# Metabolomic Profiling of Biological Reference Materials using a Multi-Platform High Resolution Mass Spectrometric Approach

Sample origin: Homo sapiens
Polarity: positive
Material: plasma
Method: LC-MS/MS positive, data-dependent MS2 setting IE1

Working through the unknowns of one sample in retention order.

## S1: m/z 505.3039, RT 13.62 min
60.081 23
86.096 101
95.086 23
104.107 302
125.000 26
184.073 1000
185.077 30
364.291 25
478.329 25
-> Fragments with one fitting formula: 104.107 C5H14NO+, 86.096 C5H12N+. Formula: undetermined. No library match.

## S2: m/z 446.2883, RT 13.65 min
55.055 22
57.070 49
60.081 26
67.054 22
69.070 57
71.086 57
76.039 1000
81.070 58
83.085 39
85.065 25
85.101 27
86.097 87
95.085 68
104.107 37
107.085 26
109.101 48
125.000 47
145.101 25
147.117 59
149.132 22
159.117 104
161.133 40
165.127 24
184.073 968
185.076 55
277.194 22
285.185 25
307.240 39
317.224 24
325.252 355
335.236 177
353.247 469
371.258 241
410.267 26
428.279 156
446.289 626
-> Formula candidates: C26H40NO5+, score 0.86. Under C26H40NO5+: peaks explained: 428.279 C26H38NO4+, 371.258 C24H35O3+, 353.247 C24H33O2+, 335.236 C24H31O+, 325.252 C23H33O+, 161.133 C12H17+, 159.117 C12H15+, 147.117 C11H15+, 109.101 C8H13+, 95.085 C7H11+, 86.097 C5H12N+, 81.070 C6H9+, 76.039 C2H6NO2+, 71.086 C5H11+, 69.070 C5H9+, 57.070 C4H9+. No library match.

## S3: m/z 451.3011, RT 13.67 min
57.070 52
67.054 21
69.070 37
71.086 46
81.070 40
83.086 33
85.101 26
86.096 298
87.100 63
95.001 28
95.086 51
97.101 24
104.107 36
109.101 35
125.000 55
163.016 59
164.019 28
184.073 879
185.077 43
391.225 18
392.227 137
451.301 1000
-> Ion formula probably C22H45NO6P+. What was isolated is the M+1 isotope of that ion.

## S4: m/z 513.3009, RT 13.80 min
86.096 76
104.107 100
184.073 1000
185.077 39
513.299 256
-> Fragments with one fitting formula: 104.107 C5H14NO+, 86.096 C5H12N+. Formula: undetermined. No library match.

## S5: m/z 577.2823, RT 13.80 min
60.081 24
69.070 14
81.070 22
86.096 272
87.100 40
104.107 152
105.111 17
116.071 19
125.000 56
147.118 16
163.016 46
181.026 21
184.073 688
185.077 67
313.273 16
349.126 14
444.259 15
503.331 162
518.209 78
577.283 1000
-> Mass differences fit C3H9N to 518.209. Fragments with one fitting formula: 104.107 C5H14NO+, 86.096 C5H12N+. Formula: undetermined. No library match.

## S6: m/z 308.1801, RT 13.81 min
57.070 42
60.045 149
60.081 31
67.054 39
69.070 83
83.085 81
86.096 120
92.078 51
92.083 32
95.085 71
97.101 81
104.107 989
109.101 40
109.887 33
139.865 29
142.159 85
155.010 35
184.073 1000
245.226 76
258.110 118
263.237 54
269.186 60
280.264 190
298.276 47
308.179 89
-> Fragments with one fitting formula: 142.159 C9H20N+, 104.107 C5H14NO+, 97.101 C7H13+, 95.085 C7H11+, 86.096 C5H12N+, 83.085 C6H11+, 69.070 C5H9+, 60.045 C2H6NO+. Formula: undetermined. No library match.

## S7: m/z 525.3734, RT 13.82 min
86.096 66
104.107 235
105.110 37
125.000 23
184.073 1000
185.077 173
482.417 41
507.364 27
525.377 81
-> The ion is C26H55NO7P+. Class: Glycerophospholipids. What was isolated is the M+1 isotope of that ion.

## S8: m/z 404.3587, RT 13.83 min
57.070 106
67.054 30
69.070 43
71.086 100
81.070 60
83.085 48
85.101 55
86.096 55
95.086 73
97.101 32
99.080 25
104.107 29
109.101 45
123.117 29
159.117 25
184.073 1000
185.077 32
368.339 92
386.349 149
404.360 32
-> Mass differences fit H2O to 386.349. Fragments with one fitting formula: 95.086 C7H11+, 86.096 C5H12N+, 85.101 C6H13+, 81.070 C6H9+, 71.086 C5H11+, 57.070 C4H9+. Formula: undetermined. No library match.

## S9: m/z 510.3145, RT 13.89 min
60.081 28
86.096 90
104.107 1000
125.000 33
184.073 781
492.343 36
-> Fragments with one fitting formula: 104.107 C5H14NO+, 86.096 C5H12N+. Formula: undetermined. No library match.

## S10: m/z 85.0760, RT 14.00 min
57.045 149 C2H5N2+ (C2H4 lost)
58.065 146 C3H8N+ (HCN lost)
68.050 248 C4H6N+ (NH3 lost)
73.920 60
85.076 1000 C4H9N2+ precursor
-> C4H9N2+; most likely C4H8N2 as [M+H]+. No structure assigned.

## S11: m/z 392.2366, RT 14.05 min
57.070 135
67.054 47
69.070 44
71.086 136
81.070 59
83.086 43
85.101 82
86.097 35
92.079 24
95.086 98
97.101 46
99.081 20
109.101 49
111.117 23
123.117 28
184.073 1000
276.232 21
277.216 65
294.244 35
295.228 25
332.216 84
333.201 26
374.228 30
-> Fragments with one fitting formula: 95.086 C7H11+, 85.101 C6H13+, 81.070 C6H9+, 71.086 C5H11+, 57.070 C4H9+. Formula: undetermined. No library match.

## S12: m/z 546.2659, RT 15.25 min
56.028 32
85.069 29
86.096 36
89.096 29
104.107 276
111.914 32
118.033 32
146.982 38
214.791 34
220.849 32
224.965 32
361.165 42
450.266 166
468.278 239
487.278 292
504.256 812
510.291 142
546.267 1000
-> Mass differences fit HCl to 510.291, C2H2O to 504.256. Fragments with one fitting formula: 104.107 C5H14NO+. Formula: undetermined. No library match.

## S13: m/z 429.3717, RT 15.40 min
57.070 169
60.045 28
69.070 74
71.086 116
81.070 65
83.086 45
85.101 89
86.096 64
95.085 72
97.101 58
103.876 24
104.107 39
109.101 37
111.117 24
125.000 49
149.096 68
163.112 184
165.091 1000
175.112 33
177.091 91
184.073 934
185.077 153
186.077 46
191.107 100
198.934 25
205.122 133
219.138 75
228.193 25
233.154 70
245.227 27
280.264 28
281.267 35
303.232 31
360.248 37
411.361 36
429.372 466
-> Fragments with one fitting formula: 163.112 C11H15O+, 149.096 C10H13O+, 97.101 C7H13+, 95.085 C7H11+, 86.096 C5H12N+, 85.101 C6H13+, 81.070 C6H9+, 71.086 C5H11+, 69.070 C5H9+, 57.070 C4H9+. Formula: undetermined. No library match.

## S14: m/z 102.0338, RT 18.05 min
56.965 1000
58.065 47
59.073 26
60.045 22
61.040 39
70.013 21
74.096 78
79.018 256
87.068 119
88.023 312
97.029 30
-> Formula: undetermined. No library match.

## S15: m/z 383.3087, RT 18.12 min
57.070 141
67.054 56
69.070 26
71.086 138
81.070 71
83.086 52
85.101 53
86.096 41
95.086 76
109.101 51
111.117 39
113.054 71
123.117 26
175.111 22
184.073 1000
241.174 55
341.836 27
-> Fragments with one fitting formula: 109.101 C8H13+, 95.086 C7H11+, 85.101 C6H13+, 83.086 C6H11+, 81.070 C6H9+, 71.086 C5H11+, 67.054 C5H7+, 57.070 C4H9+. Formula: undetermined. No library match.

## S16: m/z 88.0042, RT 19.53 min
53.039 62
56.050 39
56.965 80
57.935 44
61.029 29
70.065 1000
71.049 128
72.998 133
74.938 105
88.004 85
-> Formula: undetermined. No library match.
